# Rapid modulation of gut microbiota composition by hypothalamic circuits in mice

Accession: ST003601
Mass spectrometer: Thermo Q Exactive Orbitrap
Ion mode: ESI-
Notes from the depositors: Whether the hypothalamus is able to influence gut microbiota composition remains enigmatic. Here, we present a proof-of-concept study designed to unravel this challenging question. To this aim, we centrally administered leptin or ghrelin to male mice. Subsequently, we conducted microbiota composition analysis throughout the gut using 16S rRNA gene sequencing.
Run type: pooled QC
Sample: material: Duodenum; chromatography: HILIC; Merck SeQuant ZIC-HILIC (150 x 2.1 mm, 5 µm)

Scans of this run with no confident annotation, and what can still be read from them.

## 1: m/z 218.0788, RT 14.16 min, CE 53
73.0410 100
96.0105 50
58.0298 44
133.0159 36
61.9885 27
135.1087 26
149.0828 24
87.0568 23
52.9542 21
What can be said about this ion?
By mass alone: 87.0568 C3H7N2O-, 73.0410 C2H5N2O-, 58.0298 C2H4NO-. No formula scored well. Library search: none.

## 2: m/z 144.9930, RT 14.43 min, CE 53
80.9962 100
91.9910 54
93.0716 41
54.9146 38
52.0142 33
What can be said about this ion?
Tentative composition C8HO3-. Much of the strong signal is not assigned to this ion.

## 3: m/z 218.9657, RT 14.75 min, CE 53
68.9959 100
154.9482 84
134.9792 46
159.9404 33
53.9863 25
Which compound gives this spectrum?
Reads as inorganic or metal-containing ion. Estimated probability 0.65.

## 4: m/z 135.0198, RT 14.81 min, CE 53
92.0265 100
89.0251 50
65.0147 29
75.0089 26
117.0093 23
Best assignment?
Tentative composition C6H3N2O2-. The spectrum may be mixed.

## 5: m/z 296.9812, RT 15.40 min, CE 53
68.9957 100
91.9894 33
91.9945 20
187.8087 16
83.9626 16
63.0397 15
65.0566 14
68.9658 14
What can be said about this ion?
Tentative composition C5H4F6NaO6-. This ion alone may not settle the call.

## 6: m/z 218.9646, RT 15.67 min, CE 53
154.9485 100 C2H3O4S2- loss of CH2O2 + H2O
68.9959 41
172.9588 20 C2H5O5S2- loss of CH2O2
91.9901 17
76.9708 15 CHO2S- loss of C2H6O5S
192.9518 12
59.0579 10
What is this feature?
Tentative composition C3H7O7S2-. Estimated probability 0.79.

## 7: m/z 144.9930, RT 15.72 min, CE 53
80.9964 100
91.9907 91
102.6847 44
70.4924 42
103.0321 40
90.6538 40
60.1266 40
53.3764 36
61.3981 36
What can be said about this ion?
Tentative composition C8HO3-. Much of the strong signal is not assigned to this ion.

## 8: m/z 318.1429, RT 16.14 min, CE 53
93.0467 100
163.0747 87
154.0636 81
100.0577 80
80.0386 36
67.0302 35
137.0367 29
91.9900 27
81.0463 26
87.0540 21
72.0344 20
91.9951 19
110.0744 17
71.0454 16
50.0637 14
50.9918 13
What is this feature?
By mass alone: 81.0463 C4H5N2-, 67.0302 C3H3N2-. No formula scored well. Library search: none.

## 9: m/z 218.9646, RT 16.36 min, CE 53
154.9487 100 C2H3O4S2- loss of CH2O2 + H2O
68.9960 21
76.9705 19 CHO2S- loss of C2H6O5S
195.0232 17
111.8585 14
137.0923 12
61.0188 11
Annotation?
Tentative composition C3H7O7S2-. This scan alone may not settle the call. Estimated probability 0.71.

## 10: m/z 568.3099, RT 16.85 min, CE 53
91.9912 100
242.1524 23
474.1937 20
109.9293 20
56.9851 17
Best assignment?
Candidate ion formulas, none certain: C22H51NO13P- (score 0.28, explains 53%). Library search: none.

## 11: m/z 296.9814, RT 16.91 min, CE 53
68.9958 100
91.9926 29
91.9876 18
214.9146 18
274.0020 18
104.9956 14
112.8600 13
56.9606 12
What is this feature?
Tentative composition C5H4F6NaO6-. This ion alone may not settle the call. Estimated probability 0.88.

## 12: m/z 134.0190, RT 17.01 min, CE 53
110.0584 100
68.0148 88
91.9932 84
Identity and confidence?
Tentative composition C5HN4O-. What was isolated is the M+1 isotope of that ion.

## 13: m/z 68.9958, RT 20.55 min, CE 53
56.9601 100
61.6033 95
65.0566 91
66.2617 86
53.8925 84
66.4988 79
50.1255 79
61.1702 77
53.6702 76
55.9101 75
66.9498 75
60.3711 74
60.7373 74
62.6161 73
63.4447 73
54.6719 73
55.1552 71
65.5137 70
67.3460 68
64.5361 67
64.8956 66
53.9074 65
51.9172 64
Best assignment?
Reads as inorganic or metal-containing ion. Estimated probability 0.65.

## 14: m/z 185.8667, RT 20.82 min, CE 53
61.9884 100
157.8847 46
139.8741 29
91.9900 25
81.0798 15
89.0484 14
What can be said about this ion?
Reads as inorganic or metal-containing ion. This scan alone may not settle the call. Estimated probability 0.78.

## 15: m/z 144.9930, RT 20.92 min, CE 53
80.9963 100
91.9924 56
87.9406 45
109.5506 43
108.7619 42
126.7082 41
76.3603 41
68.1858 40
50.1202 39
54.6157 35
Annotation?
Tentative composition C8HO3-. Much of the strong signal is not assigned to this ion.

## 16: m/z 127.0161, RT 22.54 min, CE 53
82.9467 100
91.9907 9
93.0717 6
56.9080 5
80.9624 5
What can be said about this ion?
Reads as inorganic or metal-containing ion. Estimated probability 0.65. The spectrum may be mixed.
